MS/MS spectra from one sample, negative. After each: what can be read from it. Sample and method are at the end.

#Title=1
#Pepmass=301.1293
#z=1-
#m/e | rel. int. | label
59.0138 | 999 | C2H3O2-
87.0089 | 463 | C3H3O3-
121.0296 | 733 | C7H5O2-
122.8606 | 246 | 
301.1277 | 310 | C14H21O7- precursor
ID: Best ion formula, uncertain: C14H21O7-. The spectrum may be mixed. It comes off at 18.3 min. Energy setting: 30.

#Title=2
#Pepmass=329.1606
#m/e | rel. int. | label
59.0138 | 999 | C2H3O2-
87.0086 | 348 | C3H3O3-
97.0661 | 274 | C6H9O-
127.1096 | 213 | 
134.0052 | 240 | 
143.0710 | 281 | C7H11O3-
329.1603 | 757 | C16H25O7- precursor
ID: Best ion formula, uncertain: C16H25O7-. This scan alone may not settle the call. The spectrum may be mixed. It comes off at 18.3 min. Energy setting: 30.

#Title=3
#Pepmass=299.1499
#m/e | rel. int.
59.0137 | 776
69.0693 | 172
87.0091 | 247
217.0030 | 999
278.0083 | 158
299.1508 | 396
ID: Ion formula C15H23O6-; adduct and structure open. Another ion of the same compound would help confirm this. The spectrum may be mixed. It comes off at 18.3 min. Energy setting: 30.

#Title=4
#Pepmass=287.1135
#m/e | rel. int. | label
59.0138 | 999 | C2H3O2-
78.0503 | 31 | 
87.0086 | 32 | 
99.0375 | 35 | 
99.0450 | 58 | C5H7O2-
203.9737 | 94 | 
210.2093 | 30 | 
227.9721 | 166 | 
228.9810 | 39 | 
287.1151 | 69 | C13H19O7- precursor
ID: Best ion formula, uncertain: C13H19O7-. The spectrum may be mixed. It comes off at 18.3 min. Energy setting: 30.

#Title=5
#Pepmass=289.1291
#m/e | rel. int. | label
59.0138 | 999 | C2H3O2-
60.0173 | 85 | 
97.0663 | 49 | C6H9O-
204.9746 | 58 | 
228.9754 | 87 | 
277.1763 | 41 | 
289.1299 | 71 | C13H21O7- precursor
ID: Best ion formula, uncertain: C13H21O7-. This scan alone may not settle the call. The spectrum may be mixed. It comes off at 18.3 min. Energy setting: 30.

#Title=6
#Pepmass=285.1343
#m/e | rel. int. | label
59.0138 | 999 | C2H3O2-
72.8912 | 167 | 
87.0087 | 286 | C3H3O3-
121.0298 | 896 | C7H5O2-
172.0457 | 176 | 
285.1350 | 258 | C14H21O6- precursor
ID: Best ion formula, uncertain: C14H21O6-. The spectrum may be mixed. It comes off at 18.3 min. Energy setting: 30.

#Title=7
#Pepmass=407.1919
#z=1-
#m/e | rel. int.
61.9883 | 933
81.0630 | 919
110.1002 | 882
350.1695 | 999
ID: Best ion formula, uncertain: C18H31O10-. This scan alone may not settle the call. Much of the strong signal is not assigned to this ion. It comes off at 18.4 min. Energy setting: 30.

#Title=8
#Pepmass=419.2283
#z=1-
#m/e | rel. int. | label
59.0139 | 999 | C2H3O2-
97.0660 | 527 | C6H9O-
99.0444 | 262 | C5H7O2-
238.7340 | 303 | 
ID: Best ion formula, uncertain: C20H35O9-. The spectrum may be mixed. It comes off at 18.4 min. Energy setting: 30.

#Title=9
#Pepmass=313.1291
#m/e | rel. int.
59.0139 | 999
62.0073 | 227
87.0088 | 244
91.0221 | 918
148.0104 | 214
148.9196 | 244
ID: Ion formula C15H21O7-; adduct and structure open. Another ion of the same compound would help confirm this. The spectrum may be mixed. It comes off at 18.4 min. Energy setting: 30.

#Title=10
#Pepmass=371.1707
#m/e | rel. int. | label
59.0139 | 999 | C2H3O2-
112.1386 | 322 | 
290.9884 | 255 | 
306.7945 | 255 | 
ID: Best ion formula, uncertain: C18H27O8-. The spectrum may be mixed. It comes off at 18.4 min. Energy setting: 30.

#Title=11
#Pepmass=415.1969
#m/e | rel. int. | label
59.0136 | 999 | C2H3O2-
63.0279 | 153 | 
87.0085 | 226 | C3H3O3-
143.0714 | 222 | C7H11O3-
294.1373 | 182 | 
ID: Best ion formula, uncertain: C20H31O9-. The spectrum may be mixed. It comes off at 18.4 min. Energy setting: 30.

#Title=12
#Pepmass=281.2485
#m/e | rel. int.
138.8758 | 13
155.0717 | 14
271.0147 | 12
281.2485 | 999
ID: Best ion formula, uncertain: C18H33O2-. This scan alone may not settle the call. It comes off at 18.4 min. Energy setting: 30.

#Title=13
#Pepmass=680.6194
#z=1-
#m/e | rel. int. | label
113.0609 | 78 | C6H9O2-
123.9675 | 75 | 
378.3746 | 382 | C25H48NO-
590.5897 | 143 | C39H76NO2-
620.5992 | 999 | C40H78NO3-
621.6038 | 152 | 
ID: A weak lead: Cer 40:1;O2, C40H79NO3, [M+CH3COO]-. It comes off at 18.4 min. Energy setting: 30.

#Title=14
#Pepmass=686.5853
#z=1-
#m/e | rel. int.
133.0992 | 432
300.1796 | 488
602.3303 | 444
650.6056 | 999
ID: Ion formula C41H81ClNO4-; adduct and structure open. Another ion of the same compound would help confirm this. Much of the strong signal is not assigned to this ion. It comes off at 18.4 min. Energy setting: 30.

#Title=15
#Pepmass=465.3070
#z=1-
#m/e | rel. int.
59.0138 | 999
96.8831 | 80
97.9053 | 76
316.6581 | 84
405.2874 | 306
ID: Mass differences fit C2H4O2 to 405.2874. Candidate ion formulas, none certain: C24H41N4O5-, score 0.28. It comes off at 18.4 min. Energy setting: 30.

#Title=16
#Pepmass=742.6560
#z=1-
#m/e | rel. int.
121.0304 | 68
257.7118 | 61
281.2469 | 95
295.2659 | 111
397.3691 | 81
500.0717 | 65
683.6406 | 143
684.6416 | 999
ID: Ion formula C44H88NO7-; adduct and structure open. This scan alone may not settle the call. Much of the strong signal is not assigned to this ion. It comes off at 18.4 min. Energy setting: 30.

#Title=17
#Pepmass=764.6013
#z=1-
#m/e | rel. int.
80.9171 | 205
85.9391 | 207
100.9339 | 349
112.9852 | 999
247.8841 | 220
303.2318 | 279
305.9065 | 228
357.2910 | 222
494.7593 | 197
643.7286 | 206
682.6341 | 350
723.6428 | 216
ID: Ion formula C43H81F3NO6-; adduct and structure open. Another ion of the same compound would help confirm this. Much of the strong signal is not assigned to this ion. It comes off at 18.4 min. Energy setting: 30.

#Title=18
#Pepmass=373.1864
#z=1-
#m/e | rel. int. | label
57.0346 | 272 | C3H5O-
59.0138 | 999 | C2H3O2-
87.0087 | 274 | C3H3O3-
96.1115 | 214 | 
112.0455 | 201 | 
ID: Best ion formula, uncertain: C18H29O8-. It comes off at 18.4 min. Energy setting: 30.

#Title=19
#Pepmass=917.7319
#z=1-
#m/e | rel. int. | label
168.0436 | 398 | C4H11NO4P-
190.1937 | 62 | 
206.9890 | 65 | 
583.7162 | 63 | 
843.6949 | 999 | C48H96N2O7P-
844.7076 | 219 | 
ID: A weak lead: SM 44:1;O3, C49H99N2O7P, [M+CH3COO]-. It comes off at 18.4 min. Energy setting: 30.

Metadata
Species: Caenorhabditis elegans
Mass spectrometer: Thermo Orbitrap ID-X Tribrid
Method: negative mode lipidomics, C18
Time: day 1 adult
Material: whole worms (day 1 adults)
Medium: NGM plates with OP50, 51 mM NaCl
Genotype: osm-8(dr170) mutant
This injection: sample source: C.Elegans tissue
Data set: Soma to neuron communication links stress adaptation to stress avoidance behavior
